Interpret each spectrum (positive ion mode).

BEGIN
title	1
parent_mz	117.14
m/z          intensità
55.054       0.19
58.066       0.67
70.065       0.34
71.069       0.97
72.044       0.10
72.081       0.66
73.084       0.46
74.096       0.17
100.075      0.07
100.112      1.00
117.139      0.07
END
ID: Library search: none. No confident formula. Low-mass fragments fit 100.112 C6H14N+, 74.096 C4H12N+, 72.081 C4H10N+, 58.066 C3H8N+. RT 657 s.

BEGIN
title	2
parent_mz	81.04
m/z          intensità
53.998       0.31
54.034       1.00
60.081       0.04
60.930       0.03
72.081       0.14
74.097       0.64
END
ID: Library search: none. No confident formula. RT 661 s.

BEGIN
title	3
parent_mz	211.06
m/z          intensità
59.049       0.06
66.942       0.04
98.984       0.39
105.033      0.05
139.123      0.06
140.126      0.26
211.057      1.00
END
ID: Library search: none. No confident formula. Low-mass fragments fit 59.049 C3H7O+. RT 675 s.

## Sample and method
Source: Homo sapiens
Instrument: Q Exactive
Method: pHILIC, Q Exactive, positive mode MS/MS
Smoking: NonSmoker
Extract: chloroform/methanol/water (1:3:1)
Clinical group: resistant hypertension patients
Material: urine
Data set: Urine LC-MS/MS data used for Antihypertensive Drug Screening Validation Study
